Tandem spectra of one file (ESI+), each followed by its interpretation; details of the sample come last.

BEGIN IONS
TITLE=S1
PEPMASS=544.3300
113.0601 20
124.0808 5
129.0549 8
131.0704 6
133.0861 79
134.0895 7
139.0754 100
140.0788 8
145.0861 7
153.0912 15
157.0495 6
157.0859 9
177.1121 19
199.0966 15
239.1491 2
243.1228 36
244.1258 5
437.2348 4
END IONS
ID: Ranked ion formulas (unconfirmed): C28H50NO7S+, score 0.46; C31H46NO7+, score 0.09. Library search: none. RT = 9.5 min

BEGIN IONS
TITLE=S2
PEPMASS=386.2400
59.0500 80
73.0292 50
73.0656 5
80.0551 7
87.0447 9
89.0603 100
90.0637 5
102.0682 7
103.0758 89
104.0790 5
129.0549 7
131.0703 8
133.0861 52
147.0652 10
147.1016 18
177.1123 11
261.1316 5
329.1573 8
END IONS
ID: [M+NH4]+ of C16H32O9; best candidate, uncertain: COCCOCCOCCOCCOCCOCCOCCC(=O)O. (p = 0.68). RT = 9.5 min.
Ranked candidates for C16H32O9 [M+NH4]+: COCCOCCOCCOCCOCCOCCOCCC(=O)O 0.68; something else 0.32

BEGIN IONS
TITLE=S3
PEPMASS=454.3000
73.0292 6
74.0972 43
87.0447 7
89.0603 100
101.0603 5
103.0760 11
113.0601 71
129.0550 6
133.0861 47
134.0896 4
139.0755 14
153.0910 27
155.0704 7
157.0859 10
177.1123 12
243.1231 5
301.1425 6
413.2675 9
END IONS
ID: Tentative composition C21H44NO9+. (p = 0.51). RT = 9.5 min

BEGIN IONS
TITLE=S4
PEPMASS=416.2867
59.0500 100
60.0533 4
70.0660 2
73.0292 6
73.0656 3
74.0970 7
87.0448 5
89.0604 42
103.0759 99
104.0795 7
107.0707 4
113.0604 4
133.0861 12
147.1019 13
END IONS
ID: Small ions: 103.0759 C5H11O2+, 89.0604 C4H9O2+, 74.0970 C4H12N+, 73.0292 C3H5O2+, 59.0500 C3H7O+. Often a marker: 89.0604 (polyethylene glycol unit); isomers are possible. Formula: undetermined. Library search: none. RT = 9.4 min

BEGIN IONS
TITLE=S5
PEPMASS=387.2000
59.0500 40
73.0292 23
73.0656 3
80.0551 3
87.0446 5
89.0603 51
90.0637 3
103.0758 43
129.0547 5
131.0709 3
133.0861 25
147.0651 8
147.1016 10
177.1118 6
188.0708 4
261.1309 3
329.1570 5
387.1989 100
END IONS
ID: Small ions: 131.0709 C6H11O3+, 103.0758 C5H11O2+, 89.0603 C4H9O2+, 87.0446 C4H7O2+, 73.0656 C4H9O+, 73.0292 C3H5O2+, 59.0500 C3H7O+. Often a marker: 89.0603 (polyethylene glycol unit); isomers are possible. Formula: undetermined. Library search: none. RT = 9.5 min

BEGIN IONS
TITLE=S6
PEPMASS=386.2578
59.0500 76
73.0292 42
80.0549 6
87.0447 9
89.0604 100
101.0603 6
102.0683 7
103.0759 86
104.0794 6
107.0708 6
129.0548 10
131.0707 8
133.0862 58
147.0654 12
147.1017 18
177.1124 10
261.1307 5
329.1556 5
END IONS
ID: Small ions: 107.0708 C4H11O3+, 103.0759 C5H11O2+, 101.0603 C5H9O2+, 89.0604 C4H9O2+, 87.0447 C4H7O2+, 73.0292 C3H5O2+, 59.0500 C3H7O+. Often a marker: 89.0604 (polyethylene glycol unit); isomers are possible. Formula: undetermined. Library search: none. RT = 9.4 min

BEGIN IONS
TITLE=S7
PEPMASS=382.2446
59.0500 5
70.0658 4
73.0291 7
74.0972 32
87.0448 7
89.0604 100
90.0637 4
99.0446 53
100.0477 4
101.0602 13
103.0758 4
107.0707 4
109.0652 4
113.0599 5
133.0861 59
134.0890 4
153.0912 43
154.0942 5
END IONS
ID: Small ions: 101.0602 C5H9O2+, 99.0446 C5H7O2+, 89.0604 C4H9O2+, 87.0448 C4H7O2+, 74.0972 C4H12N+, 73.0291 C3H5O2+. Often a marker: 89.0604 (polyethylene glycol unit); isomers are possible. Ranked ion formulas (unconfirmed): C17H36NO8+, score 0.56. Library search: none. RT = 9.5 min

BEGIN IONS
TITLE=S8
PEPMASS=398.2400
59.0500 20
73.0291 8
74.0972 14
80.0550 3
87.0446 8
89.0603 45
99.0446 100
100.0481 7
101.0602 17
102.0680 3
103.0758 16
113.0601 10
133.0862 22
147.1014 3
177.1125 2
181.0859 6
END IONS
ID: Small ions: 103.0758 C5H11O2+, 101.0602 C5H9O2+, 99.0446 C5H7O2+, 89.0603 C4H9O2+, 87.0446 C4H7O2+, 74.0972 C4H12N+, 73.0291 C3H5O2+, 59.0500 C3H7O+. Often a marker: 89.0603 (polyethylene glycol unit); isomers are possible. Ranked ion formulas (unconfirmed): C18H40NO4S2+, score 0.31. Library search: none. RT = 9.5 min

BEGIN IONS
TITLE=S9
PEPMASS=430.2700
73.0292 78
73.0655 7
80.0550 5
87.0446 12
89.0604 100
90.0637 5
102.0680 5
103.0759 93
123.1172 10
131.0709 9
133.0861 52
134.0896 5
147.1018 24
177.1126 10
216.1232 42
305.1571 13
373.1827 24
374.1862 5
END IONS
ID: Small ions: 131.0709 C6H11O3+, 123.1172 C9H15+, 103.0759 C5H11O2+, 89.0604 C4H9O2+, 87.0446 C4H7O2+, 73.0655 C4H9O+, 73.0292 C3H5O2+. Often a marker: 89.0604 (polyethylene glycol unit); isomers are possible. Formula: undetermined. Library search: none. RT = 9.6 min

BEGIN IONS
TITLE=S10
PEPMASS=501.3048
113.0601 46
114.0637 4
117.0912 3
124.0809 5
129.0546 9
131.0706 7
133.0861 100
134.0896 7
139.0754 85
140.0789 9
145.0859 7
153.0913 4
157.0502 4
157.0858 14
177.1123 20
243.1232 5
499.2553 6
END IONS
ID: Tentative composition C26H45O9+. (p = 0.51). RT = 9.5 min

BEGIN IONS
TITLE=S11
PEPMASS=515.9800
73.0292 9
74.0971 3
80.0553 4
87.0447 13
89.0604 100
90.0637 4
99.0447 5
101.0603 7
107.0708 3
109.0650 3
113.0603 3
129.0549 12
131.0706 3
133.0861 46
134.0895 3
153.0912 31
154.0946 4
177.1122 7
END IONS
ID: Small ions: 101.0603 C5H9O2+, 99.0447 C5H7O2+, 89.0604 C4H9O2+, 87.0447 C4H7O2+, 73.0292 C3H5O2+. Often a marker: 89.0604 (polyethylene glycol unit); isomers are possible. Formula: undetermined. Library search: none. RT = 9.6 min

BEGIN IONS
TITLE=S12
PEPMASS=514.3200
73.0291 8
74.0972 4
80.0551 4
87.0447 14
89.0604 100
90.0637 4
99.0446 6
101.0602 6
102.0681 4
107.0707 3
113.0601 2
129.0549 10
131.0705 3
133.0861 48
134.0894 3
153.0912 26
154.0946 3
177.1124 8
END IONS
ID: Small ions: 101.0602 C5H9O2+, 99.0446 C5H7O2+, 89.0604 C4H9O2+, 87.0447 C4H7O2+, 73.0291 C3H5O2+. Often a marker: 89.0604 (polyethylene glycol unit); isomers are possible. Ranked ion formulas (unconfirmed): C27H48NO6S+, score 0.76; C23H48NO11+, score 0.08. The first would be C27H47NO6S as [M+H]+. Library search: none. RT = 9.5 min

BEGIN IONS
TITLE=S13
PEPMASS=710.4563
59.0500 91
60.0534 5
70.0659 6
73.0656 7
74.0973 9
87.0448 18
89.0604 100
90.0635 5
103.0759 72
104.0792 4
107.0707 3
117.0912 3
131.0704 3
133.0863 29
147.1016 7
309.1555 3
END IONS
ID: [M+NH4]+ of C31H64O16; best candidate, uncertain: COCCOCCOCCOCCOCCOCCOCCOCCOCCOCCOCCOCCOCCOCCOCCO. Likely class: Organooxygen compounds. (p = 0.53). RT = 9.4 min.
Ranked candidates for C31H64O16 [M+NH4]+: COCCOCCOCCOCCOCCOCCOCCOCCOCCOCCOCCOCCOCCOCCOCCO 0.53; something else 0.47

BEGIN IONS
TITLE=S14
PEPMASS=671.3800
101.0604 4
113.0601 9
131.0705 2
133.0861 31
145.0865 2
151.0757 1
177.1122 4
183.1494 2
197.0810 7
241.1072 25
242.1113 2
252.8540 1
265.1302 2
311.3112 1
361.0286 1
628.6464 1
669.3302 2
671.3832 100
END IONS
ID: C29H60NaO15+; most likely C29H60O15 as [M+Na]+. No structure assigned. Likely class: Organooxygen compounds. This ion alone may not settle the call. (p = 0.84). RT = 9.5 min

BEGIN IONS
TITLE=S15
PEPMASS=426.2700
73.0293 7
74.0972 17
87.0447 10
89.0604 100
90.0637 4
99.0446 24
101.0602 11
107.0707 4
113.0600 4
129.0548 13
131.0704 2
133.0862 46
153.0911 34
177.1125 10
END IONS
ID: [M+NH4]+ of C19H36O9; best candidate, uncertain: C#CCOCCOCCOCCOCCOCCOCCOCCOCCO. (p = 0.60). RT = 9.4 min.
Ranked candidates for C19H36O9 [M+NH4]+: C#CCOCCOCCOCCOCCOCCOCCOCCOCCO 0.60; something else 0.40

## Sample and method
Source: Theonella swinhoei
Instrument: Q Exactive
Strain: yellow chemotype
Data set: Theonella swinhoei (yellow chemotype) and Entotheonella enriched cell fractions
